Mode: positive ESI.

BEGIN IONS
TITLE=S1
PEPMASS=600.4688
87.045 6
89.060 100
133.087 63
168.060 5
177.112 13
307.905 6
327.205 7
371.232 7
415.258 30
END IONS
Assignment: Likely Polidocanol, CCCCCCCCCCCCOCCOCCOCCOCCOCCOCCOCCOCCOCCO or a close isomer (C30H62O10, [M+NH4]+). Likely class: Organooxygen compounds. A better scan would help confirm this. Estimated probability 0.78. Eluted at 9.2 min.
Candidates for C30H62O10 [M+NH4]+, with the chance of each: Polidocanol, CCCCCCCCCCCCOCCOCCOCCOCCOCCOCCOCCOCCOCCO (0.78) | other (0.22)
Peaks: 177.112 C8H17O4+ | 133.087 C6H13O3+ | 89.060 C4H9O2+ | 87.045 C4H7O2+

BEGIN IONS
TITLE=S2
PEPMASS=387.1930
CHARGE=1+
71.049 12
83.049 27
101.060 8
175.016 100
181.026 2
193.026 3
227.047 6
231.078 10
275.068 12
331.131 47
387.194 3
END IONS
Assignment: Losses from the precursor: C4H8 to 331.131. Small ions: 101.060 C5H9O2+, 83.049 C5H7O+, 71.049 C4H7O+. Formula candidates: C19H32O6P+ (score 0.47, explains 100%). Eluted at 9.2 min.

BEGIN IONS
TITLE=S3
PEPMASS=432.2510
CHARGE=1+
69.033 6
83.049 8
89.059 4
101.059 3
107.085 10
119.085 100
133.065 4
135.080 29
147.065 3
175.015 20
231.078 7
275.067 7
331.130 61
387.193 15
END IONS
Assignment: Losses from the precursor: C2H7N to 387.193. Small ions: 135.080 C9H11O+, 119.085 C9H11+, 107.085 C8H11+, 83.049 C5H7O+, 69.033 C4H5O+. Formula candidates: C21H39NO6P+ (score 0.50, explains 96%). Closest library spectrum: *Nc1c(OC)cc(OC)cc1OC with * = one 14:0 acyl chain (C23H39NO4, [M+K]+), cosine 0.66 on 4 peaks; too weak to name it. Eluted at 9.2 min.

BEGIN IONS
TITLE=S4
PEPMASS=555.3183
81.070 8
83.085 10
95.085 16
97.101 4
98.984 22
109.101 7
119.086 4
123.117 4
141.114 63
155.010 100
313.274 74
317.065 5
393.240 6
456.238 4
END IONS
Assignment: Small ions: 141.114 C6H13N4+, 109.101 C8H13+, 95.085 C7H11+, 83.085 C6H11+, 81.070 C6H9+. Eluted at 9.2 min.

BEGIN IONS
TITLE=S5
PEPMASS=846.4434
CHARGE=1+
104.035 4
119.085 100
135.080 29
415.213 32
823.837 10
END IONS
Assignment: Small ions: 135.080 C9H11O+, 119.085 C9H11+. Eluted at 9.2 min.

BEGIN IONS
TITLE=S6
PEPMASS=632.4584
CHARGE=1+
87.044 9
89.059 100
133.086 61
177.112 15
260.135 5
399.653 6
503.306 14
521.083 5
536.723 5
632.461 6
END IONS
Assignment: Tentatively CCCCCCCCOCCOCCOCCOCCOCCOCCOCCOCCOCCOCCOCCO (C30H62O12, [M+NH4]+). Likely class: Organooxygen compounds. Estimated probability 0.60. Eluted at 9.2 min.
Candidates for C30H62O12 [M+NH4]+, with the chance of each: CCCCCCCCOCCOCCOCCOCCOCCOCCOCCOCCOCCOCCOCCO (0.60) | other (0.40)
Peaks: 632.461 C30H66NO12+ precursor | 503.306 C22H47O12+ | 177.112 C8H17O4+ | 133.086 C6H13O3+ | 89.059 C4H9O2+ | 87.044 C4H7O2+

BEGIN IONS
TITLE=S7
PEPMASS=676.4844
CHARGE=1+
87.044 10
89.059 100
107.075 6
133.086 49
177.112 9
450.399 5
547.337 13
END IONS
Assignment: Tentatively CCCCCCCCOCCOCCOCCOCCOCCOCCOCCOCCOCCOCCOCCOCCO (C32H66O13, [M+NH4]+). Likely class: Organooxygen compounds. Estimated probability 0.69. Eluted at 9.2 min.
Candidates for C32H66O13 [M+NH4]+, with the chance of each: CCCCCCCCOCCOCCOCCOCCOCCOCCOCCOCCOCCOCCOCCOCCO (0.69) | other (0.31)
Peaks: 177.112 C8H17O4+ | 133.086 C6H13O3+ | 89.059 C4H9O2+ | 87.044 C4H7O2+

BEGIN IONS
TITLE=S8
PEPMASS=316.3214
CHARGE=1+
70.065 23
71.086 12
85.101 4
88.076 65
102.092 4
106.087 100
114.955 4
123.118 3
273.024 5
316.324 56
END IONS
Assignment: Formula candidates: C19H42NO2+ (score 0.88, explains 83%). Assuming C19H42NO2+: peaks explained: 106.087 C4H12NO2+, 88.076 C4H10NO+, 85.101 C6H13+, 71.086 C5H11+, 70.065 C4H8N+. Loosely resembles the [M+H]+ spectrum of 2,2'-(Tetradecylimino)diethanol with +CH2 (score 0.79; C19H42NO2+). Eluted at 9.3 min.

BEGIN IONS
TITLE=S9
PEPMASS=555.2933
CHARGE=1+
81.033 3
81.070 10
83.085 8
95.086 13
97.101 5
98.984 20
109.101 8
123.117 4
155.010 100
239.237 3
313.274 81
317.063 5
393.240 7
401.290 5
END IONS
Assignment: Likely the lipid LPI 16:0 (C25H49O12P, [M+H-H2O]+). Estimated probability 0.83. Eluted at 9.3 min.
Peaks: 401.290 C22H41O6+ | 393.240 C19H38O6P+ | 317.063 C9H18O10P+ | 313.274 C19H37O3+ | 155.010 C3H8O5P+ | 109.101 C8H13+ | 98.984 H4O4P+ | 97.101 C7H13+ | 95.086 C7H11+ | 83.085 C6H11+ | 81.070 C6H9+

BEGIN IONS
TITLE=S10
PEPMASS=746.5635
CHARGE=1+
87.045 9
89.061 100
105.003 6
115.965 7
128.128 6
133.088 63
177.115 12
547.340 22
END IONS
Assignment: Best ion formula, uncertain: C37H80NO13+. The call may need more than this one scan. Eluted at 9.3 min.

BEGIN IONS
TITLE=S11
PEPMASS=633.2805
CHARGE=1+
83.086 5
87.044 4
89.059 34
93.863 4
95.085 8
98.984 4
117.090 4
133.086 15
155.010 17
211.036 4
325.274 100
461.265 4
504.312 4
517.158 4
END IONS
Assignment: Small ions: 133.086 C6H13O3+, 95.085 C7H11+, 89.059 C4H9O2+, 83.086 C6H11+. Possible markers: 133.086 (polyethylene glycol unit), 89.059 (polyethylene glycol unit). Eluted at 9.3 min.

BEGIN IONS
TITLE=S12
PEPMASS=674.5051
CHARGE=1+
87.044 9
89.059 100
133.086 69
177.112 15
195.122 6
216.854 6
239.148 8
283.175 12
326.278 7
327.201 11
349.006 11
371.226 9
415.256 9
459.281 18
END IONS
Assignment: Best ion formula, uncertain: C33H72NO12+. Estimated probability 0.62. Eluted at 9.3 min.
Candidates for C33H68O12 [M+NH4]+, with the chance of each: CCCCCCCCCCCOCCOCCOCCOCCOCCOCCOCCOCCOCCOCCOCCO (0.24) | other (0.76)
Peaks: 459.281 C20H43O11+ | 371.226 C16H35O9+ | 327.201 C14H31O8+ | 283.175 C12H27O7+ | 239.148 C10H23O6+ | 195.122 C8H19O5+ | 177.112 C8H17O4+ | 133.086 C6H13O3+ | 89.059 C4H9O2+ | 87.044 C4H7O2+

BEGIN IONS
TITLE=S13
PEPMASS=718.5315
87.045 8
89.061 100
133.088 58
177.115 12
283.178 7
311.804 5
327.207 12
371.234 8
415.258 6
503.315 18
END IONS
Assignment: Best ion formula, uncertain: C35H76NO13+. Eluted at 9.4 min.

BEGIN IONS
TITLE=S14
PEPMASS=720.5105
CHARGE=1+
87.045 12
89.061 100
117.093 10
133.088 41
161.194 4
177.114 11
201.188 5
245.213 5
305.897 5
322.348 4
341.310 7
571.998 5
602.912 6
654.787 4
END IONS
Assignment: Ion formula C34H74NO14+; adduct and structure open. A better scan would help confirm this. Eluted at 9.4 min.

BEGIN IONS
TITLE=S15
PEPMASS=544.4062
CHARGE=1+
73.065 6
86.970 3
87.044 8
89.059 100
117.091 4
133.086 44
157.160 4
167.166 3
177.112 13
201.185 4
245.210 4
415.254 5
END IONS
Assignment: Tentatively CCCCCCCCOCCOCCOCCOCCOCCOCCOCCOCCOCCO (C26H54O10, [M+NH4]+). Likely class: Organooxygen compounds. Estimated probability 0.66. Eluted at 9.4 min.
Candidates for C26H54O10 [M+NH4]+, with the chance of each: CCCCCCCCOCCOCCOCCOCCOCCOCCOCCOCCOCCO (0.66) | CCCCC(CC)COCCOCCOCCOCCOCCOCCOCCOCCOCCO (0.04) | other (0.30)
Peaks: 415.254 C18H39O10+ | 245.210 C14H29O3+ | 201.185 C12H25O2+ | 177.112 C8H17O4+ | 133.086 C6H13O3+ | 89.059 C4H9O2+ | 87.044 C4H7O2+ | 73.065 C4H9O+

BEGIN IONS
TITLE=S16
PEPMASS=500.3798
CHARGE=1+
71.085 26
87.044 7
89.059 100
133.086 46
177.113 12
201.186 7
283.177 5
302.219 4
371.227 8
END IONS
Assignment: Tentatively CCCCCCCCOCCOCCOCCOCCOCCOCCOCCOCCO (C24H50O9, [M+NH4]+). Likely class: Organooxygen compounds. Estimated probability 0.64. Eluted at 9.4 min.
Candidates for C24H50O9 [M+NH4]+, with the chance of each: CCCCCCCCOCCOCCOCCOCCOCCOCCOCCOCCO (0.64) | other (0.36)
Peaks: 371.227 C16H35O9+ | 177.113 C8H17O4+ | 133.086 C6H13O3+ | 89.059 C4H9O2+ | 87.044 C4H7O2+ | 71.085 C5H11+

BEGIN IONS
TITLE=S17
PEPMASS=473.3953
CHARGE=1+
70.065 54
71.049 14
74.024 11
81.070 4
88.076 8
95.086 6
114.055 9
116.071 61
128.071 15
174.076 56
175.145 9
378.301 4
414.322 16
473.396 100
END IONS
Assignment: Best ion formula, uncertain: C26H53N2O5+. Estimated probability 0.80. Eluted at 9.4 min.
Peaks: 473.396 C26H53N2O5+ precursor | 414.322 C23H44NO5+ | 378.301 C23H40NO3+ | 175.145 C8H19N2O2+ | 174.076 C7H12NO4+ | 128.071 C6H10NO2+ | 116.071 C5H10NO2+ | 114.055 C5H8NO2+ | 95.086 C7H11+ | 88.076 C4H10NO+ | 81.070 C6H9+ | 74.024 C2H4NO2+ | 71.049 C4H7O+ | 70.065 C4H8N+

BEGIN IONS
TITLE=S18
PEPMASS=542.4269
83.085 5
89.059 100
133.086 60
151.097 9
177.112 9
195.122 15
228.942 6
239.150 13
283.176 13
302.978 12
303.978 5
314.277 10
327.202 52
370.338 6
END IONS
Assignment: Ion C27H60NO9+, likely [M+NH4]+ of C27H56O9; structure open. Estimated probability 0.82. Eluted at 9.4 min.
Candidates for C27H56O9 [M+NH4]+, with the chance of each: CCCCCCCCCCCOCCOCCOCCOCCOCCOCCOCCOCCO (0.13) | other (0.87)
Peaks: 195.122 C8H19O5+ | 177.112 C8H17O4+ | 151.097 C6H15O4+ | 133.086 C6H13O3+ | 89.059 C4H9O2+ | 83.085 C6H11+

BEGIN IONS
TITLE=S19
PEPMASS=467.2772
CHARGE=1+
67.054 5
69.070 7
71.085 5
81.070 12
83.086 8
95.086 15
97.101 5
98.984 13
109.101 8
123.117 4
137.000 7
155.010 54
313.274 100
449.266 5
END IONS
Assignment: Best ion formula, uncertain: C22H44O8P+. Likely class: Glycerophospholipids. Estimated probability 0.68. Eluted at 9.4 min.
Peaks: 449.266 C22H42O7P+ | 313.274 C19H37O3+ | 155.010 C3H8O5P+ | 137.000 C3H6O4P+ | 109.101 C8H13+ | 98.984 H4O4P+ | 97.101 C7H13+ | 95.086 C7H11+ | 83.086 C6H11+ | 81.070 C6H9+ | 71.085 C5H11+ | 69.070 C5H9+ | 67.054 C5H7+

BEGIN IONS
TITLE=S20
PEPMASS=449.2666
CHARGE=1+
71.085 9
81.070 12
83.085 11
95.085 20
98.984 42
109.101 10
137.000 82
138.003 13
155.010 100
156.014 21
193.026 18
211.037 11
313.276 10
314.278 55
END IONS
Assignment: Small ions: 109.101 C8H13+, 95.085 C7H11+, 83.085 C6H11+, 81.070 C6H9+, 71.085 C5H11+. Eluted at 9.4 min.

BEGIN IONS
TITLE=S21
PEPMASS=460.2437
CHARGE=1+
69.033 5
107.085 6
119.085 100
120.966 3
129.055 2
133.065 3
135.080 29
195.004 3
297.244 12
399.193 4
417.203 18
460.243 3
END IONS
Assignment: A weak lead: LPE 15:1, C20H40NO7P, [M+Na]+. Another ion of the same compound would help confirm this. Estimated probability 0.80. Eluted at 9.4 min.
Peaks: 460.243 C20H40NNaO7P+ precursor | 135.080 C9H11O+ | 119.085 C9H11+ | 107.085 C8H11+ | 69.033 C4H5O+

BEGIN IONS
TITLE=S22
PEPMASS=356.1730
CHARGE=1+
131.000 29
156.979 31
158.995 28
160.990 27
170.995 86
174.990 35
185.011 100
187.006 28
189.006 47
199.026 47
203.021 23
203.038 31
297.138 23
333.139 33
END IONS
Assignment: Likely metal adduct ion. Estimated probability 0.70. Eluted at 9.5 min.

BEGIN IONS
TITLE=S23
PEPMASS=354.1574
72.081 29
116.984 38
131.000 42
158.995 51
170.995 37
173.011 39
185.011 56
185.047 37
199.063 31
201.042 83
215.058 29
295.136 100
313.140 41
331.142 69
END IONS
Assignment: Small ions: 72.081 C4H10N+. Eluted at 9.5 min.

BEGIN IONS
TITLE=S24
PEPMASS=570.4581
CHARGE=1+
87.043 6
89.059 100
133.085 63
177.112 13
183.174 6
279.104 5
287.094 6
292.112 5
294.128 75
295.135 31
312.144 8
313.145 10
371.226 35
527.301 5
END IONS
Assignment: Best ion formula, uncertain: C29H64NO9+. Estimated probability 0.58. Eluted at 9.5 min.
Peaks: 371.226 C16H35O9+ | 183.174 C12H23O+ | 177.112 C8H17O4+ | 133.085 C6H13O3+ | 89.059 C4H9O2+ | 87.043 C4H7O2+

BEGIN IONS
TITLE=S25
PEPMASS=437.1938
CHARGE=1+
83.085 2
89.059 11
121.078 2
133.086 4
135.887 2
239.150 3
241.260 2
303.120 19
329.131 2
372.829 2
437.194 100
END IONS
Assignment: Best ion formula, uncertain: C24H30NaO6+. Estimated probability 0.63. Eluted at 9.5 min.
Candidates for C24H30O6 [M+Na]+, with the chance of each: Dimethyldibenzylidene sorbitol, Cc1ccc(C2OC3COC(c4ccc(C)c(C)c4)OC3C(C(O)CO)O2)cc1C (0.30) | other (0.70)
Peaks: 437.194 C24H30NaO6+ precursor | 303.120 C15H20NaO5+ | 239.150 C10H23O6+ | 83.085 C6H11+

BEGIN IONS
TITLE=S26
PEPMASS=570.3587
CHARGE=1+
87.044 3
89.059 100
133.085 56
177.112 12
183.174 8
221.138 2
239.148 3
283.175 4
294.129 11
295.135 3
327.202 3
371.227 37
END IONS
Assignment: Small ions: 133.085 C6H13O3+, 89.059 C4H9O2+. Possible markers: 133.085 (polyethylene glycol unit), 89.059 (polyethylene glycol unit). Eluted at 9.5 min.

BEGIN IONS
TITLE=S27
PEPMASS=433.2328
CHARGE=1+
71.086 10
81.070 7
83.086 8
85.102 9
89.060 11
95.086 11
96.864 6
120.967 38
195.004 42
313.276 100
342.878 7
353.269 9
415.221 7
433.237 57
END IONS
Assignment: Small ions: 95.086 C7H11+, 89.060 C4H9O2+, 85.102 C6H13+, 83.086 C6H11+, 81.070 C6H9+, 71.086 C5H11+. Eluted at 9.5 min.

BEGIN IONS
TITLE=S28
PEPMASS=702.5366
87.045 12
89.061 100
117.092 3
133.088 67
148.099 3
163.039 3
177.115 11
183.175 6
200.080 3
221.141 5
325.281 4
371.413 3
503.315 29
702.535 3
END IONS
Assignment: Best ion formula, uncertain: C35H76NO12+. Eluted at 9.5 min.

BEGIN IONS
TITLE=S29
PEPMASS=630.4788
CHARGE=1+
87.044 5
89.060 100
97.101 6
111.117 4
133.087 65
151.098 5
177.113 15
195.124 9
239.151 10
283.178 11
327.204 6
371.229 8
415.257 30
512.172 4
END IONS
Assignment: Best ion formula, uncertain: C31H68NO11+. The call may need more than this one scan. Estimated probability 0.63. Eluted at 9.5 min.
Candidates for C31H64O11 [M+NH4]+, with the chance of each: CCCCCCCCCCCOCCOCCOCCOCCOCCOCCOCCOCCOCCOCCO (0.28) | other (0.72)
Peaks: 283.178 C15H25NO4+• | 239.151 C13H21NO3+• | 133.087 C6H13O3+ | 97.101 C7H13+ | 89.060 C4H9O2+ | 87.044 C4H7O2+

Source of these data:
Species: Amycolatopsis japonicum
Mass spectrometer: Orbitrap ID-X
Preparation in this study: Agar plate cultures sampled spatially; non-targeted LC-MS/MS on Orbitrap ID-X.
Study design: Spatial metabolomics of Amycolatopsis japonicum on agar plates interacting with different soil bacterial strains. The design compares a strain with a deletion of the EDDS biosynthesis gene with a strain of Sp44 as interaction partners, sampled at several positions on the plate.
Genotype: EDDS gene deletion mutant
Setting: agar plate
Study: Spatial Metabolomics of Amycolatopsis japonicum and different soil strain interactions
